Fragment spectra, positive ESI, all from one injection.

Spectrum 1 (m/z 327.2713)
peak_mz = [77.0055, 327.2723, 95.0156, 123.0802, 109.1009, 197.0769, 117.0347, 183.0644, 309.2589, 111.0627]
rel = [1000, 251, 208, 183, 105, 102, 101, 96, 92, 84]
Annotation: Small ions: 109.1009 C8H13+. Candidate ion formulas, none certain: C20H39OS+, score 0.08. tR 6.9 min.

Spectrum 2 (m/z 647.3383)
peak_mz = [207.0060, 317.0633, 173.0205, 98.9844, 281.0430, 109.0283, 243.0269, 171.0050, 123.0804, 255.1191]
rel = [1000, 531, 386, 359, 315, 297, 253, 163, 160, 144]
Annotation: Candidate ion formulas, none certain: C33H52NaO11+, score 0.11. tR 6.9 min.

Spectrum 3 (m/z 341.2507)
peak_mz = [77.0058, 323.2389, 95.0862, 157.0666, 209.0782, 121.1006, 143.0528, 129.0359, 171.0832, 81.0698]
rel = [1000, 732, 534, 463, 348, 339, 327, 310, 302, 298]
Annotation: Best ion formula, uncertain: C20H37O2S+. tR 7.0 min.
Peaks:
- m/z 323.2389 C20H35OS+ loss of H2O
- m/z 171.0832 C9H15OS+
- m/z 143.0528 C7H11OS+
- m/z 129.0359 C6H9OS+
- m/z 95.0862 C7H11+
- m/z 81.0698 C6H9+
- m/z 77.0058 C2H5OS+

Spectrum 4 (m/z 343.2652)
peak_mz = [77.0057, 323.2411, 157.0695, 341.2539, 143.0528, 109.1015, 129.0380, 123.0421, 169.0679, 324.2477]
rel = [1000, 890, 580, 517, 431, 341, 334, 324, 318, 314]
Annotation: Small ions: 109.1015 C8H13+. tR 7.1 min.

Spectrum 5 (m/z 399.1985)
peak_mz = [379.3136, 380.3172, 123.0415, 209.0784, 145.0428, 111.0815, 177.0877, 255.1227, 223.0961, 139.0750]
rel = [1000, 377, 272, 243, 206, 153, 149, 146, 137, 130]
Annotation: Small ions: 111.0815 C7H11O+. tR 7.2 min.

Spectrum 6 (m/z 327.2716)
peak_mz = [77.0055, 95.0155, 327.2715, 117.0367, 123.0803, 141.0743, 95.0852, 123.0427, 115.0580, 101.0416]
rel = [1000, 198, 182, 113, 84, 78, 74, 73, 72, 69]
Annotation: Small ions: 95.0852 C7H11+. Candidate ion formulas, none certain: C20H39OS+, score 0.09. tR 7.4 min.

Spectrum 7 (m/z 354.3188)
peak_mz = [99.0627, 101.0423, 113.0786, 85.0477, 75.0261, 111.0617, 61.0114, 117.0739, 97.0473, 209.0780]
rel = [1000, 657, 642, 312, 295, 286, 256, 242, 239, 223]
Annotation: Unassigned. tR 7.5 min.

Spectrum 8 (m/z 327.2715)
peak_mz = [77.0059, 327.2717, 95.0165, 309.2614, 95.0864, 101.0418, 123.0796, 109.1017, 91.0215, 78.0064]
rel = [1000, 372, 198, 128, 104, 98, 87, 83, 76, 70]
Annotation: Losses from the precursor: H2O to 309.2614. Small ions: 109.1017 C8H13+, 95.0864 C7H11+. Candidate ion formulas, none certain: C20H39OS+, score 0.10. tR 7.8 min.

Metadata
Acquired on: maXis
Study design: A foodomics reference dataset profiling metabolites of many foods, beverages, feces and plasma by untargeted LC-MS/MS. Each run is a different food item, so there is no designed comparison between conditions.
Run type: blank
Method: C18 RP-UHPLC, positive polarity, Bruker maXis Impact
Title: CIAO C18-LC-MS/MS Positive Polarity
